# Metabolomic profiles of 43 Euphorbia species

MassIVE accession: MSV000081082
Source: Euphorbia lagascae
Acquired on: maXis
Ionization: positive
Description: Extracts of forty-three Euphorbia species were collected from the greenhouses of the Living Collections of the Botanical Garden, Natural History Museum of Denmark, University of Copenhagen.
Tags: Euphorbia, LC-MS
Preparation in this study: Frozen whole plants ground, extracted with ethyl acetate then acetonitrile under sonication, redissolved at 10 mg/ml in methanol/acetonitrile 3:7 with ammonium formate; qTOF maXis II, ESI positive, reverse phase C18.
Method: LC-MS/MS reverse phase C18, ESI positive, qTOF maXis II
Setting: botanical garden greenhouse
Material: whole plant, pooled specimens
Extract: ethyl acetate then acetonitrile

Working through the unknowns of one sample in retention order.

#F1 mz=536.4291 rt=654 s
Big peaks (50-100%) | 191.1787 [C14H23+]
Mid-size peaks (10-50%) | 175.1463 [C13H19+] 441.3690 [C30H49O2+ (C2H9NO3 lost)] 189.1636 383.3326 161.1304 203.1790 [C15H23+] 109.1012 [C8H13+] 299.2736 135.1154 121.1010 119.0839 [C9H11+] 163.1476 [C12H19+] 501.3927 [C32H53O4+ (H2O + NH3 lost)] 192.1823 217.1908 149.1299 133.1018 173.1316 [C13H17+] 159.1161 [C12H15+] 201.1641 365.3202
Small peaks (0-10%) | 95.0869 123.1166 [C9H15+] 125.0930 187.1484 177.1628 [C13H21+] 147.1172 369.3175 502.3914 215.1797 107.0843 [C8H11+] 137.1311 [C10H17+] 442.3657 [C29H48NO2+ (C3H10O3 lost)] 105.0696 [C8H9+] 423.3584 [C30H47O+ (C2H11NO4 lost)]
Identity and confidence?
Tentative composition C32H58NO5+.

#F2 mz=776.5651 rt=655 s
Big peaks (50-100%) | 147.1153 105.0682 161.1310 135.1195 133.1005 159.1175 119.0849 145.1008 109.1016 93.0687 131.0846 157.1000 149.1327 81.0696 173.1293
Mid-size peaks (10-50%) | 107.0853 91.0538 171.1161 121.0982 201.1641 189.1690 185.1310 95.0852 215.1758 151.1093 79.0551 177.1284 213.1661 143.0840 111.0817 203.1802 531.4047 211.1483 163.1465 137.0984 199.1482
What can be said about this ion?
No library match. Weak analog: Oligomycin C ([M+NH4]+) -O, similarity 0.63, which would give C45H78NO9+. No confident formula. By mass alone: 171.1161 C13H15+, 163.1465 C12H19+, 157.1000 C12H13+, 145.1008 C11H13+, 143.0840 C11H11+, 131.0846 C10H11+, 119.0849 C9H11+, 107.0853 C8H11+, 105.0682 C8H9+, 95.0852 C7H11+, 93.0687 C7H9+, 91.0538 C7H7+, 81.0696 C6H9+.

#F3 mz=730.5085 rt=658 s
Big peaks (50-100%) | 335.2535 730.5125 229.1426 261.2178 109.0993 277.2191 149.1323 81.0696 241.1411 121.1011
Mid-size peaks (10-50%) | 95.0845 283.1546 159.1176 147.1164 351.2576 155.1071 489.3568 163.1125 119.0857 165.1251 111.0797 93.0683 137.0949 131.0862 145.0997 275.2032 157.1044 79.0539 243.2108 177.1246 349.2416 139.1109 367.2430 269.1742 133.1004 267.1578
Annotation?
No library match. No confident formula. By mass alone: 145.0997 C11H13+, 139.1109 C9H15O+, 111.0797 C7H11O+, 95.0845 C7H11+, 93.0683 C7H9+, 81.0696 C6H9+, 79.0539 C6H7+.

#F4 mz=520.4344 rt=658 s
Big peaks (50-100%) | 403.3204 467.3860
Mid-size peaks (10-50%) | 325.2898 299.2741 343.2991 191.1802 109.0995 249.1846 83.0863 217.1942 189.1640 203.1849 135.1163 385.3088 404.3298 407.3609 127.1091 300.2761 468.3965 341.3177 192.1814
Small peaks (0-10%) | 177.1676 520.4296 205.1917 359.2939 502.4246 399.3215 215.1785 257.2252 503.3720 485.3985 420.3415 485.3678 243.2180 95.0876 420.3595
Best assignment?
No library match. No confident formula. By mass alone: 109.0995 C8H13+.

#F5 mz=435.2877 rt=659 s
Big peaks (50-100%) | 435.2871 [precursor] 207.1375 [C13H19O2+]
Mid-size peaks (10-50%) | 165.1267 [C11H17O+] 191.1422 [C13H19O+] 233.1547 183.1159 [C14H15+] 109.0640 [C7H9O+] 219.1360 [C14H19O2+] 243.1374 [C16H19O2+ (C13H20O lost)] 227.1448 215.1401 417.2764 [C29H37O2+ (H2O lost)]
Small peaks (0-10%) | 225.1287 201.1266 [C14H17O+] 392.2652 197.1342 157.0984 145.0994 [C11H13+] 135.0804 161.0963 205.1597 177.1268 [C12H17O+] 192.1439 243.1606 123.0803 [C8H11O+] 119.0846 [C9H11+] 185.1318 [C14H17+] 171.1148 [C13H15+] 213.1285 95.0468 173.1294 269.1904 339.2333 193.1583 [C13H21O+] 109.1008 [C8H13+] 221.1543
Annotation?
Tentative composition C29H39O3+.

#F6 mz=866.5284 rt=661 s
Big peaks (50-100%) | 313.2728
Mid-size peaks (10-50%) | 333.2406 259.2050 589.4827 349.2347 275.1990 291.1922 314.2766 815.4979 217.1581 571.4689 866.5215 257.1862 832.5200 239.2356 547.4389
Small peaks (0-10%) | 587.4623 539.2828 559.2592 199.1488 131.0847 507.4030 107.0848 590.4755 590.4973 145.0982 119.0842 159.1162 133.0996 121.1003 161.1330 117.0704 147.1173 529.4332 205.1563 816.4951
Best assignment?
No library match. No confident formula. By mass alone: 159.1162 C12H15+, 131.0847 C10H11+, 119.0842 C9H11+, 107.0848 C8H11+.

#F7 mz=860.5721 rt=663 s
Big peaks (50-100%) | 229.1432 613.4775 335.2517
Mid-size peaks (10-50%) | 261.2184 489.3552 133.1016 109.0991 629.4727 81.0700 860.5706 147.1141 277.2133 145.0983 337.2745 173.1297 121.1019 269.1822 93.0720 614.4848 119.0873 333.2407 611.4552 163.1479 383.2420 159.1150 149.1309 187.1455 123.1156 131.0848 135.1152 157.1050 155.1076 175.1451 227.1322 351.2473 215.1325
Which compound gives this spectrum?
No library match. No confident formula. By mass alone: 159.1150 C12H15+, 131.0848 C10H11+, 123.1156 C9H15+, 81.0700 C6H9+.

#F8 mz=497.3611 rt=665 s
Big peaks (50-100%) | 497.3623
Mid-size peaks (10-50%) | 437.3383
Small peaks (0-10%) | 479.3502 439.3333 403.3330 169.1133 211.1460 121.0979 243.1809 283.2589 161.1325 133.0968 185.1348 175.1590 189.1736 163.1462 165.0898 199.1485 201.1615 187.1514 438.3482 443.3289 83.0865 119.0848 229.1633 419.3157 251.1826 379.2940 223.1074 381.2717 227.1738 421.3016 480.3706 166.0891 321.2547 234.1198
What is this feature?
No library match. No confident formula. Mass differences fit H2O to 479.3502, 3 H2O to 443.3289, C2H4O2 to 437.3383. By mass alone: 163.1462 C12H19+, 119.0848 C9H11+.

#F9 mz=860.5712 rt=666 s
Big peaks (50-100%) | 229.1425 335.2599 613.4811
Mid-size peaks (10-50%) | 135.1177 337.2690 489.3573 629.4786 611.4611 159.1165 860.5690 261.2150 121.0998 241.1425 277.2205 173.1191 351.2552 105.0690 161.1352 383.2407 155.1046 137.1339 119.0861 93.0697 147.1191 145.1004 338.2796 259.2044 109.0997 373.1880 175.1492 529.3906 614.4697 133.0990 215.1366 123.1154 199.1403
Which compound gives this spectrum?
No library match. No confident formula. By mass alone: 145.1004 C11H13+, 123.1154 C9H15+, 109.0997 C8H13+, 105.0690 C8H9+, 93.0697 C7H9+.

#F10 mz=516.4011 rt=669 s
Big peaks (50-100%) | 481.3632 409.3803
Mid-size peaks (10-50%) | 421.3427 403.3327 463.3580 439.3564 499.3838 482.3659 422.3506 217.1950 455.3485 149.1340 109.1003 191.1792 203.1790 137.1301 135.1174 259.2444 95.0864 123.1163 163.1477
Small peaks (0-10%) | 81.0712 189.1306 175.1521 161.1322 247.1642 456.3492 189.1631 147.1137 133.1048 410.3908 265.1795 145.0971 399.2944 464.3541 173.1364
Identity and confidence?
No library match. No confident formula. Mass differences fit H2O + NH3 to 481.3632. By mass alone: 163.1477 C12H19+, 123.1163 C9H15+, 109.1003 C8H13+.

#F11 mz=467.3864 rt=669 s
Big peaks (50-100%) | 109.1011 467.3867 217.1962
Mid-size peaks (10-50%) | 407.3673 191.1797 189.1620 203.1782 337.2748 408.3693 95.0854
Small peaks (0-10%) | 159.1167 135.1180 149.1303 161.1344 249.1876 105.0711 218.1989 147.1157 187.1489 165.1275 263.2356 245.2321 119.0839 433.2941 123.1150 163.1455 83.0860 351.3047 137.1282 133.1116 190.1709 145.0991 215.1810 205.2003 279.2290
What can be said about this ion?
Tentative composition C32H51O2+. The call may need more than this one scan.

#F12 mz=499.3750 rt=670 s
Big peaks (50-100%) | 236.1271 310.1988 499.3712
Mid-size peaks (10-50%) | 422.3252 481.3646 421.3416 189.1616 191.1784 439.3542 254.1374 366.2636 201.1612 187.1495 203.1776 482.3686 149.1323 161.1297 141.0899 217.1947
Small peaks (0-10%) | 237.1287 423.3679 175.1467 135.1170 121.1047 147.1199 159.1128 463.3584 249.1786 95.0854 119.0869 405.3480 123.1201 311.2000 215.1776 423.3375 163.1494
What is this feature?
Tentative composition C32H51O4+. This scan alone may not settle the call.

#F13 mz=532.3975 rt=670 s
Big peaks (50-100%) | 481.3647
Mid-size peaks (10-50%) | 437.3384 [C30H45O2+ (C2H9NO3 lost)] 455.3487 [C30H47O3+ (C2H7NO2 lost)] 191.1810 421.3408 [C30H45O+ (C2H9NO4 lost)] 217.1957 482.3704 213.0746 [C10H13O5+] 497.3571 [C32H49O4+ (H2O + NH3 lost)] 403.3328 [C30H43+ (C2H11NO5 lost)] 187.1466 [C14H19+] 109.0996 [C8H13+] 173.1331 135.1172 463.3622 [C28H49NO4+•] 361.2869 203.1776 [C15H23+] 201.1628 [C15H21+] 119.0855 [C9H11+] 133.1011 161.1312 175.1482
Small peaks (0-10%) | 189.1616 [C14H21+] 159.1190 185.1301 [C14H17+] 515.3693 [C32H51O5+ (NH3 lost)] 479.3388 137.1318 [C10H17+] 121.1010 203.1387 379.2946 419.3305 439.3235 149.1333 456.3486 498.3531 [C31H48NO4+ (CH6O lost)]
What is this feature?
Ion C32H54NO5+, likely [M+NH4]+ of C32H50O5; structure open.

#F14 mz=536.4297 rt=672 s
Big peaks (50-100%) | 467.3862 191.1793 217.1946 [C16H25+] 109.1005 [C8H13+] 501.3915 [C32H53O4+ (H2O + NH3 lost)] 407.3662 [C30H47+ (C2H11NO5 lost)] 403.3191 [C26H43O3+ (C6H15NO2 lost)]
Mid-size peaks (10-50%) | 189.1632 [C14H21+] 325.2878 249.1837 [C16H25O2+] 385.3081 135.1163 203.1797 343.2987 [C24H39O+ (C8H19NO4 lost)] 299.2724 [C22H35+] 161.1324 468.3900 483.3792 [C32H51O3+ (2 H2O + NH3 lost)] 327.3027 [C24H39+] 187.1469 [C14H19+] 175.1475 [C13H19+] 149.1319 502.3965 159.1156 [C12H15+] 121.1002 119.0842 [C9H11+] 441.3722 163.1466 [C12H19+] 201.1624 [C15H21+] 95.0850 [C7H11+] 215.1788 [C16H23+]
Small peaks (0-10%) | 83.0853 [C6H11+] 408.3698 147.1176 205.1941 [C15H25+] 404.3215
Best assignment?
Ion formula C32H58NO5+; adduct and structure open. Class: Prenol lipids.

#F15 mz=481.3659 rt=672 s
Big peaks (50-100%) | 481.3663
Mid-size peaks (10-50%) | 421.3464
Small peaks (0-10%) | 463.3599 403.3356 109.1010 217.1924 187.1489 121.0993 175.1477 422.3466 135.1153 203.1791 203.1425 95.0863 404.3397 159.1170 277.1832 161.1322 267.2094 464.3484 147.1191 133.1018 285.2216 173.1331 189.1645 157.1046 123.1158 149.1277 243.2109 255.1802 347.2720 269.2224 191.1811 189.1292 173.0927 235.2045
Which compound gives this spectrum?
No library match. No confident formula. By mass alone: 123.1158 C9H15+, 109.1010 C8H13+.

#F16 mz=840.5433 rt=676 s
Big peaks (50-100%) | 335.2586 [C24H33N+•]
Mid-size peaks (10-50%) | 349.2375 [C24H31NO+•] 609.4535 [C32H65O10+] 261.2192 [C18H29O+] 840.5470 [precursor] 585.4138 627.4598 336.2608 233.1554 365.2356 304.2627 [C20H34NO+] 489.3542 [C30H49O5+] 229.1436 [C15H19NO+•]
Small peaks (0-10%) | 107.0869 307.1877 [C18H27O4+] 625.4440 [C32H65O11+] 269.1781 275.2059 267.1586 545.3808 [C33H53O6+] 109.1000 [C8H13+] 133.1001 643.4525 [C39H63O7+ (C6H15NO6 lost)] 351.2502 [C21H35O4+] 159.1159 [C12H15+] 97.0653 383.2433 147.1142 325.1983 [C18H29O5+] 333.2480 227.1240 93.0670 610.4550 347.2207 [C21H31O4+] 115.0740 [C6H11O2+] 586.4183
What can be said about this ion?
Tentative composition C45H78NO13+.
